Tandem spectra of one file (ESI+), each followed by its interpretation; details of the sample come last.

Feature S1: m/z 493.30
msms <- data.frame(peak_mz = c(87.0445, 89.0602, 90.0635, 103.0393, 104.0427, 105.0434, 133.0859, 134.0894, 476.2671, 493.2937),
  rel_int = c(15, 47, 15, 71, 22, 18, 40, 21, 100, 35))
Fragments with one fitting formula: 133.0859 C6H13O3+, 103.0393 C4H7O3+, 89.0602 C4H9O2+, 87.0445 C4H7O2+. No confident formula. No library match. It comes off at 191 s.

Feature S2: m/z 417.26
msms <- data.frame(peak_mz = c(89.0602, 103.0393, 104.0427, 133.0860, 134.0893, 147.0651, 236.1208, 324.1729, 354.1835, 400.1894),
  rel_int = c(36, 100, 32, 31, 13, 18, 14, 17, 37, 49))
Fragments with one fitting formula: 133.0860 C6H13O3+, 103.0393 C4H7O3+, 89.0602 C4H9O2+. No confident formula. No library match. It comes off at 181 s.

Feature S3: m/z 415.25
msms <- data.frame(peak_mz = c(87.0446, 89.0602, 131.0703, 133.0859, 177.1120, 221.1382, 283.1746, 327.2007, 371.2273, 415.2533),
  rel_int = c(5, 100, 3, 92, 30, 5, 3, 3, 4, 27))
Fragments with one fitting formula: 133.0859 C6H13O3+, 89.0602 C4H9O2+. No confident formula. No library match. It comes off at 179 s.

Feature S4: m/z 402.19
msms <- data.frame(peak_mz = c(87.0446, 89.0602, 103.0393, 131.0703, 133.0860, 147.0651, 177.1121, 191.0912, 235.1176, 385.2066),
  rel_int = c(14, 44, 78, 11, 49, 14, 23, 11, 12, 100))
Fragments with one fitting formula: 147.0651 C6H11O4+, 133.0860 C6H13O3+, 131.0703 C6H11O3+, 103.0393 C4H7O3+, 89.0602 C4H9O2+, 87.0446 C4H7O2+. No confident formula. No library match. It comes off at 179 s.

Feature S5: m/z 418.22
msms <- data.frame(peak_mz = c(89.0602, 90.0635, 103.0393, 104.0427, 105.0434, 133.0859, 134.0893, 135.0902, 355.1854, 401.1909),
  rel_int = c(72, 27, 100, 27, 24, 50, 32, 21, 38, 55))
Fragments with one fitting formula: 133.0859 C6H13O3+, 103.0393 C4H7O3+, 89.0602 C4H9O2+. No confident formula. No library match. It comes off at 183 s.

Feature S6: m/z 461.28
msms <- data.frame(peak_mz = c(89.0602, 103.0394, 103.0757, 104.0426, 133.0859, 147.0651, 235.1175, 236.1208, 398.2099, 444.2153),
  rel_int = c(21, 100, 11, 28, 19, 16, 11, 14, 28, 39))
Fragments with one fitting formula: 147.0651 C6H11O4+, 133.0859 C6H13O3+, 103.0757 C5H11O2+, 103.0394 C4H7O3+, 89.0602 C4H9O2+. No confident formula. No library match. It comes off at 188 s.

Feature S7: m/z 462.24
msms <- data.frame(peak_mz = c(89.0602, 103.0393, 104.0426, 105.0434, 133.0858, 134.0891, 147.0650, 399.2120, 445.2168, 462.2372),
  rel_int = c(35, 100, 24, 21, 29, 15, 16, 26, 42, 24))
Fragments with one fitting formula: 133.0858 C6H13O3+, 103.0393 C4H7O3+, 89.0602 C4H9O2+. No confident formula. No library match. It comes off at 191 s.

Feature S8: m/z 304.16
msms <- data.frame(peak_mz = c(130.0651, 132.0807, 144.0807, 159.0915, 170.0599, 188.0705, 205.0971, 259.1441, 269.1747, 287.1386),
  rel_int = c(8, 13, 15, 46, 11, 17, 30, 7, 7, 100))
Fragments with one fitting formula: 159.0915 C10H11N2+. No confident formula. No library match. It comes off at 175 s.

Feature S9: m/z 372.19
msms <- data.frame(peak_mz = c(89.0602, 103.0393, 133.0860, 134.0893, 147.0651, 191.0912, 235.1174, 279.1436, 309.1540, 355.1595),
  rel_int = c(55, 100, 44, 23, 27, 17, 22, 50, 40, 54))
Fragments with one fitting formula: 147.0651 C6H11O4+, 133.0860 C6H13O3+, 103.0393 C4H7O3+, 89.0602 C4H9O2+. No confident formula. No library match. It comes off at 178 s.

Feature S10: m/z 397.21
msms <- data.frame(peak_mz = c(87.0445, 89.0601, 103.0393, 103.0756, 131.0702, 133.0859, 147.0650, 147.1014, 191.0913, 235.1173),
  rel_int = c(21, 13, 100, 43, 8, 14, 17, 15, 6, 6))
Fragments with one fitting formula: 147.1014 C7H15O3+, 133.0859 C6H13O3+, 131.0702 C6H11O3+, 103.0756 C5H11O2+, 103.0393 C4H7O3+, 89.0601 C4H9O2+, 87.0445 C4H7O2+. No confident formula. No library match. It comes off at 185 s.

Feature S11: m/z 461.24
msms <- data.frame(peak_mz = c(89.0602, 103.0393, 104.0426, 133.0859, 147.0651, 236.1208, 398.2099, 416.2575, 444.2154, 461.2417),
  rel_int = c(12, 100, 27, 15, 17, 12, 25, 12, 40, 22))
Fragments with one fitting formula: 147.0651 C6H11O4+, 133.0859 C6H13O3+, 103.0393 C4H7O3+, 89.0602 C4H9O2+. No confident formula. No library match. It comes off at 183 s.

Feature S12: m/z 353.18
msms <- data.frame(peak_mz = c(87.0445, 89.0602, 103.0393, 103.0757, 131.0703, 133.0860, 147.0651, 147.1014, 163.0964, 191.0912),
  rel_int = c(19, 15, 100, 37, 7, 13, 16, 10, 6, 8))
Fragments with one fitting formula: 147.1014 C7H15O3+, 133.0860 C6H13O3+, 131.0703 C6H11O3+, 103.0757 C5H11O2+, 103.0393 C4H7O3+, 89.0602 C4H9O2+, 87.0445 C4H7O2+. No confident formula. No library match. It comes off at 174 s.

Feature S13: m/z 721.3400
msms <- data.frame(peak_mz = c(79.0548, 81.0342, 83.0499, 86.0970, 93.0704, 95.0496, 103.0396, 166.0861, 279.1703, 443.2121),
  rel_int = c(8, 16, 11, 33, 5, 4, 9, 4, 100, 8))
Fragments with one fitting formula: 103.0396 C4H7O3+, 86.0970 C5H12N+, 79.0548 C6H7+. No confident formula. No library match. It comes off at 188 s.

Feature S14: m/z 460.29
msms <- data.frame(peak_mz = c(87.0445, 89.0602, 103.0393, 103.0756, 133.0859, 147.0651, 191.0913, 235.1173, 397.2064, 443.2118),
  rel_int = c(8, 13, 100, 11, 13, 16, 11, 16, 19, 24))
Fragments with one fitting formula: 133.0859 C6H13O3+, 103.0756 C5H11O2+, 103.0393 C4H7O3+, 89.0602 C4H9O2+, 87.0445 C4H7O2+. No confident formula. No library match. It comes off at 187 s.

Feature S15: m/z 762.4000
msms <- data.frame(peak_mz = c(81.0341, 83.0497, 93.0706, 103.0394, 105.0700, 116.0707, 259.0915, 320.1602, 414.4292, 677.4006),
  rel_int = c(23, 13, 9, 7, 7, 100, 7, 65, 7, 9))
Fragments with one fitting formula: 116.0707 C5H10NO2+, 105.0700 C8H9+, 103.0394 C4H7O3+, 83.0497 C5H7O+, 81.0341 C5H5O+. No confident formula. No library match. It comes off at 185 s.

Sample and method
Organism: Homo sapiens
MS platform: Q Exactive
Method: Q Exactive
Material: feces
Project: AMG SeedGrant
Repository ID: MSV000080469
